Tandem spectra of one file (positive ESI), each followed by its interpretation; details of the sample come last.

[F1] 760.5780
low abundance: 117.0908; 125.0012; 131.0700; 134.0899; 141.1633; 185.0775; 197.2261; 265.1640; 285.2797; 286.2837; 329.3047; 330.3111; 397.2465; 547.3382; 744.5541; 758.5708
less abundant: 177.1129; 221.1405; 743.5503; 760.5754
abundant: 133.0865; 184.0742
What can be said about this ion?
Mass differences fit NH3 to 743.5503. Small ions: 141.1633 C10H21+. tR 556 s.

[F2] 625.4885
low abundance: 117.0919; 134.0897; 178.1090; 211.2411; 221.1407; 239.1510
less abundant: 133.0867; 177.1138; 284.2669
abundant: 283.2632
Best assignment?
[M+H]+ of C33H68O10; a weak lead is CCCCCCCCCCCCCCCOCCOCCOCCOCCOCCOCCOCCOCCOCCO or something close to it. (p = 0.56). tR 591 s.
Annotated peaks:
m/z 117.0919 C6H13O2+
m/z 133.0867 C6H13O3+
m/z 177.1138 C8H17O4+
m/z 211.2411 C15H31+
m/z 221.1407 C10H21O5+
m/z 239.1510 C10H23O6+
m/z 283.2632 C18H35O2+
Ranked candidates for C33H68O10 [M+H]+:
CCCCCCCCCCCCCCCOCCOCCOCCOCCOCCOCCOCCOCCOCCO 0.56
not listed 0.44

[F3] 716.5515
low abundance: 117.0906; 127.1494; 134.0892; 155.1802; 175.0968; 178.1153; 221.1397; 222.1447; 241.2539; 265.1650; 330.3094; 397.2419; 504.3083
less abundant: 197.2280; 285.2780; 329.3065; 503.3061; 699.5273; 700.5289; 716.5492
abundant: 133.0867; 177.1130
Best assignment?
Ion C36H78NO12+, likely [M+NH4]+ of C36H74O12; structure open. Likely class: Organooxygen compounds. (p = 0.87). tR 557 s.
Annotated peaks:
m/z 117.0906 C6H13O2+
m/z 127.1494 C9H19+
m/z 133.0867 C6H13O3+
m/z 155.1802 C11H23+
m/z 175.0968 C8H15O4+
m/z 177.1130 C8H17O4+
m/z 197.2280 C14H29+
m/z 221.1397 C10H21O5+
m/z 241.2539 C16H33O+
m/z 265.1650 C12H25O6+
m/z 285.2780 C18H37O2+
m/z 329.3065 C20H41O3+
m/z 503.3061 C22H47O12+
m/z 699.5273 C36H75O12+ loss of NH3
m/z 716.5492 C36H78NO12+ (precursor)
Ranked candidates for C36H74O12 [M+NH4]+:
CCCCCCCCCCCCCCOCCOCCOCCOCCOCCOCCOCCOCCOCCOCCOCCO 0.43
not listed 0.57

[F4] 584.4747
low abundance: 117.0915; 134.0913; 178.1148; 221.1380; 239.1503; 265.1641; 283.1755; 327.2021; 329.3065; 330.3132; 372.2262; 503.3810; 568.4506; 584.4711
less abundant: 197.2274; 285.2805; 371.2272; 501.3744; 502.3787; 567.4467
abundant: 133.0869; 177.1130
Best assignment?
[M+NH4]+ of C30H62O9; a weak lead is CCCCCCCCCCCCCCOCCOCCOCCOCCOCCOCCOCCOCCO or something close to it. Likely class: Organooxygen compounds. (p = 0.51). tR 563 s.
Annotated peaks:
m/z 117.0915 C6H13O2+
m/z 133.0869 C6H13O3+
m/z 177.1130 C8H17O4+
m/z 197.2274 C14H29+
m/z 221.1380 C10H21O5+
m/z 239.1503 C10H23O6+
m/z 265.1641 C12H25O6+
m/z 283.1755 C12H27O7+
m/z 285.2805 C18H37O2+
m/z 327.2021 C14H31O8+
m/z 371.2272 C16H35O9+
m/z 372.2262 C15H34NO9+
m/z 567.4467 C30H63O9+ loss of NH3
m/z 584.4711 C30H66NO9+ (precursor)
Ranked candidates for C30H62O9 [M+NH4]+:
CCCCCCCCCCCCCCOCCOCCOCCOCCOCCOCCOCCOCCO 0.51
not listed 0.49

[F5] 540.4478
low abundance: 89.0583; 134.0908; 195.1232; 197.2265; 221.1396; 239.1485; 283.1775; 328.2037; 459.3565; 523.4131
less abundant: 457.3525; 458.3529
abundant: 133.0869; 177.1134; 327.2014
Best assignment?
Ion C28H62NO8+, likely [M+NH4]+ of C28H58O8; structure open. Likely class: Organooxygen compounds. (p = 0.81). tR 563 s.
Annotated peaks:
m/z 195.1232 C8H19O5+
m/z 197.2265 C14H29+
m/z 239.1485 C10H23O6+
m/z 327.2014 C14H31O8+
Ranked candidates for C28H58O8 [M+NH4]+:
CCCCCCCCCCCCCCOCCOCCOCCOCCOCCOCCOCCO 0.51
CCCCCCCCCCCCC(C)OCCOCCOCCOCCOCCOCCOCCO (in silico) 0.03
not listed 0.46

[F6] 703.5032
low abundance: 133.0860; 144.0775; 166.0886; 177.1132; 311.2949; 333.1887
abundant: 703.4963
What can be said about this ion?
[M+Na]+ of C36H72O11; a weak lead is CCCCCCCCCCCCCCCCCC(=O)OCCOCCOCCOCCOCCOCCOCCOCCOCCO or something close to it. This ion alone may not settle the call. (p = 0.51). tR 638 s.
Annotated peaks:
m/z 133.0860 C6H13O3+
m/z 177.1132 C8H17O4+
m/z 311.2949 C20H39O2+
m/z 703.4963 C36H72NaO11+ (precursor)

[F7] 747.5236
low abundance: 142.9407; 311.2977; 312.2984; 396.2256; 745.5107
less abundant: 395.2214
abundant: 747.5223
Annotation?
Best ion formula, uncertain: C38H76NaO12+. This scan alone may not settle the call. tR 638 s.

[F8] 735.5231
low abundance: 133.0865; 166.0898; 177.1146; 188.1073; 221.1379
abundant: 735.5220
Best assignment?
Ion formula C37H76NaO12+; adduct and structure open. This ion alone may not settle the call. tR 581 s.

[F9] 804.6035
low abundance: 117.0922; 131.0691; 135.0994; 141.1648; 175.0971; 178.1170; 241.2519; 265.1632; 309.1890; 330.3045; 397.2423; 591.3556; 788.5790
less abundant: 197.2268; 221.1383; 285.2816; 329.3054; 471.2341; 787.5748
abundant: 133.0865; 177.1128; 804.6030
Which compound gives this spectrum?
[M+NH4]+ of C40H82O14; a weak lead is CCCCCCCCCCCCCCOCCOCCOCCOCCOCCOCCOCCOCCOCCOCCOCCOCCOCCO or something close to it. Likely class: Organooxygen compounds. (p = 0.50). tR 554 s.
Annotated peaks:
m/z 117.0922 C6H13O2+
m/z 131.0691 C6H11O3+
m/z 133.0865 C6H13O3+
m/z 141.1648 C10H21+
m/z 175.0971 C8H15O4+
m/z 177.1128 C8H17O4+
m/z 197.2268 C14H29+
m/z 221.1383 C10H21O5+
m/z 241.2519 C16H33O+
m/z 265.1632 C12H25O6+
m/z 285.2816 C18H37O2+
m/z 309.1890 C14H29O7+
m/z 329.3054 C20H41O3+
m/z 397.2423 C18H37O9+
m/z 591.3556 C26H55O14+
m/z 787.5748 C40H83O14+ loss of NH3
m/z 804.6030 C40H86NO14+ (precursor)
Ranked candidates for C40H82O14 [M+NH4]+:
CCCCCCCCCCCCCCOCCOCCOCCOCCOCCOCCOCCOCCOCCOCCOCCOCCOCCO 0.26
not listed 0.74

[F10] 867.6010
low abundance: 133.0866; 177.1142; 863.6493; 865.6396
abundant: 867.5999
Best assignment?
Ion formula C43H88NaO15+; adduct and structure open. This ion alone may not settle the call. tR 578 s.

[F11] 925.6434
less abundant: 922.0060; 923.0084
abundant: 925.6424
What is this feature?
Best ion formula, uncertain: C46H94NaO16+. This ion alone may not settle the call. tR 604 s.

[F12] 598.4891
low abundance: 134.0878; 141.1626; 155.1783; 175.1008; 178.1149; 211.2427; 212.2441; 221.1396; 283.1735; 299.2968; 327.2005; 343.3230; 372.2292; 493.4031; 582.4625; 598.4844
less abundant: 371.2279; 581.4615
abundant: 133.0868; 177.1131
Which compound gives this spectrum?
[M+NH4]+ of C31H64O9; a weak lead is CCCCCCCCCCCCCCCOCCOCCOCCOCCOCCOCCOCCOCCO or something close to it. Likely class: Organooxygen compounds. (p = 0.51). tR 591 s.
Annotated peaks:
m/z 141.1626 C10H21+
m/z 155.1783 C11H23+
m/z 211.2427 C15H31+
m/z 283.1735 C12H27O7+
m/z 299.2968 C19H39O2+
m/z 327.2005 C14H31O8+
m/z 371.2279 C16H35O9+
m/z 581.4615 C31H65O9+ loss of NH3
m/z 582.4625 C30H64NO9+ loss of CH4
m/z 598.4844 C31H68NO9+ (precursor)
Ranked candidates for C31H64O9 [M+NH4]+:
CCCCCCCCCCCCCCCOCCOCCOCCOCCOCCOCCOCCOCCO 0.41
not listed 0.59

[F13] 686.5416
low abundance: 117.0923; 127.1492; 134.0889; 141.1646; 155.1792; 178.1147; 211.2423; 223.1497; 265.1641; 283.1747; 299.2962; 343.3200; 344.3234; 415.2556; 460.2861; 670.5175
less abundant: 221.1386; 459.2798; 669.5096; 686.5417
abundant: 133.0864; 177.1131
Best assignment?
Ion C35H76NO11+, likely [M+NH4]+ of C35H72O11; structure open. This scan alone may not settle the call. (p = 0.76). tR 586 s.
Annotated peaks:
m/z 117.0923 C6H13O2+
m/z 127.1492 C9H19+
m/z 133.0864 C6H13O3+
m/z 141.1646 C10H21+
m/z 155.1792 C11H23+
m/z 177.1131 C8H17O4+
m/z 211.2423 C15H31+
m/z 221.1386 C10H21O5+
m/z 223.1497 C17H19+
m/z 265.1641 C12H25O6+
m/z 283.1747 C12H27O7+
m/z 299.2962 C19H39O2+
m/z 343.3200 C21H43O3+
m/z 415.2556 C18H39O10+
m/z 459.2798 C20H43O11+
m/z 669.5096 C35H73O11+ loss of NH3
m/z 670.5175 C34H72NO11+ loss of CH4
m/z 686.5417 C35H76NO11+ (precursor)
Ranked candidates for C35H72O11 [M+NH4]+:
CCCCCCCCCCCCCCCOCCOCCOCCOCCOCCOCCOCCOCCOCCOCCO 0.33
not listed 0.67

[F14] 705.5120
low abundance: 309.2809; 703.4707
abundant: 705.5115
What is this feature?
Best ion formula, uncertain: C36H74NaO11+. This ion alone may not settle the call. tR 615 s.

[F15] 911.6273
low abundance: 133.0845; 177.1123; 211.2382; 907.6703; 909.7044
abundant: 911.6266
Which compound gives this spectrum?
Ion formula C45H92NaO16+; adduct and structure open. This ion alone may not settle the call. tR 577 s.

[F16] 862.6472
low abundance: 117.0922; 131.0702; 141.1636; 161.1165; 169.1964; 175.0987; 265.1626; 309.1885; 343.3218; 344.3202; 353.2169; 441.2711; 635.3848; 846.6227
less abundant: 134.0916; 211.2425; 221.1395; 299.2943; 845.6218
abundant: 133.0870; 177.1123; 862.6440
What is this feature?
[M+NH4]+ of C43H88O15; a weak lead is CCCCCCCCCCCCCCCOCCOCCOCCOCCOCCOCCOCCOCCOCCOCCOCCOCCOCCOCCO or something close to it. Likely class: Organooxygen compounds. (p = 0.51). tR 580 s.
Annotated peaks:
m/z 117.0922 C6H13O2+
m/z 131.0702 C6H11O3+
m/z 133.0870 C6H13O3+
m/z 141.1636 C10H21+
m/z 161.1165 C8H17O3+
m/z 169.1964 C12H25+
m/z 177.1123 C8H17O4+
m/z 211.2425 C15H31+
m/z 221.1395 C10H21O5+
m/z 265.1626 C12H25O6+
m/z 299.2943 C19H39O2+
m/z 309.1885 C14H29O7+
m/z 343.3218 C21H43O3+
m/z 353.2169 C16H33O8+
m/z 441.2711 C20H41O10+
m/z 635.3848 C28H59O15+
m/z 845.6218 C43H89O15+ loss of NH3
m/z 862.6440 C43H92NO15+ (precursor)
Ranked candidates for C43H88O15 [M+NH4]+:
CCCCCCCCCCCCCCCOCCOCCOCCOCCOCCOCCOCCOCCOCCOCCOCCOCCOCCOCCO 0.29
not listed 0.71

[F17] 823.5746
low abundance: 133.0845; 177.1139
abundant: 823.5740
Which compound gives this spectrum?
Best ion formula, uncertain: C41H84NaO14+. (p = 0.60). tR 577 s.
Annotated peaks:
m/z 133.0845 C6H13O3+
m/z 177.1139 C8H17O4+
m/z 823.5740 C41H84NaO14+ (precursor)
Ranked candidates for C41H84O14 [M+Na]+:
CCCCCCCCCCCCCCCOCCOCCOCCOCCOCCOCCOCCOCCOCCOCCOCCOCCOCCO 0.42
not listed 0.58

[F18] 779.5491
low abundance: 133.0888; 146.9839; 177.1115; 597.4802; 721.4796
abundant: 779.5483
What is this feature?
Ion formula C39H80NaO13+; adduct and structure open. This ion alone may not settle the call. tR 580 s.

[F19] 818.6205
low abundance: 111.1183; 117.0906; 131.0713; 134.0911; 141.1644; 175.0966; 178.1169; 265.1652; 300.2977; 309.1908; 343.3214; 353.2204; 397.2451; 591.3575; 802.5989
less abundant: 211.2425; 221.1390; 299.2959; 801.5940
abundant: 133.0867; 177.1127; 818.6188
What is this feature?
[M+NH4]+ of C41H84O14; a weak lead is CCCCCCCCCCCCCCCOCCOCCOCCOCCOCCOCCOCCOCCOCCOCCOCCOCCOCCO or something close to it. Likely class: Organooxygen compounds. (p = 0.51). tR 581 s.
Annotated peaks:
m/z 111.1183 C8H15+
m/z 117.0906 C6H13O2+
m/z 131.0713 C6H11O3+
m/z 133.0867 C6H13O3+
m/z 141.1644 C10H21+
m/z 175.0966 C8H15O4+
m/z 177.1127 C8H17O4+
m/z 211.2425 C15H31+
m/z 221.1390 C10H21O5+
m/z 265.1652 C12H25O6+
m/z 299.2959 C19H39O2+
m/z 309.1908 C14H29O7+
m/z 343.3214 C21H43O3+
m/z 397.2451 C18H37O9+
m/z 591.3575 C26H55O14+
m/z 801.5940 C41H85O14+ loss of NH3
m/z 818.6188 C41H88NO14+ (precursor)
Ranked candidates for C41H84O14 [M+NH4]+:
CCCCCCCCCCCCCCCOCCOCCOCCOCCOCCOCCOCCOCCOCCOCCOCCOCCOCCO 0.38
not listed 0.62

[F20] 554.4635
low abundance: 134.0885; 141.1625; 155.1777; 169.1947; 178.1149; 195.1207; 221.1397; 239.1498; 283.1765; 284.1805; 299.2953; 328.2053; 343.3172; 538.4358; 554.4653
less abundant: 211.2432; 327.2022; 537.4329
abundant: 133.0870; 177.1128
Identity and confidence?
[M+NH4]+ of C29H60O8; a weak lead is CCCCCCCCCCCCCCCOCCOCCOCCOCCOCCOCCOCCO or something close to it. Likely class: Organooxygen compounds. (p = 0.55). tR 593 s.
Annotated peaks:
m/z 141.1625 C10H21+
m/z 155.1777 C11H23+
m/z 169.1947 C12H25+
m/z 195.1207 C8H19O5+
m/z 211.2432 C15H31+
m/z 239.1498 C10H23O6+
m/z 283.1765 C12H27O7+
m/z 299.2953 C19H39O2+
m/z 327.2022 C14H31O8+
m/z 537.4329 C29H61O8+ loss of NH3
m/z 538.4358 C28H60NO8+ loss of CH4
m/z 554.4653 C29H64NO8+ (precursor)
Ranked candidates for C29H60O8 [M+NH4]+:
CCCCCCCCCCCCCCCOCCOCCOCCOCCOCCOCCOCCO 0.55
not listed 0.45

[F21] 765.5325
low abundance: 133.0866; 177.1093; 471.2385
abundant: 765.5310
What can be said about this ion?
Best ion formula, uncertain: C38H78NaO13+. This ion alone may not settle the call. (p = 0.72). tR 553 s.
Annotated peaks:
m/z 133.0866 C6H13O3+
m/z 471.2385 C20H39O12+
m/z 765.5310 C38H78NaO13+ (precursor)

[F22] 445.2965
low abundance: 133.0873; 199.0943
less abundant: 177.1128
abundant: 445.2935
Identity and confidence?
Best ion formula, uncertain: C27H41O5+. This ion alone may not settle the call. (p = 0.60). tR 580 s.
Annotated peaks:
m/z 199.0943 C10H15O4+
m/z 445.2935 C27H41O5+ (precursor)

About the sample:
Source given for the study: Homo sapiens
MS platform: maXis
Sample: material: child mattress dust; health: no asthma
Data set: Mattress Dust
MassIVE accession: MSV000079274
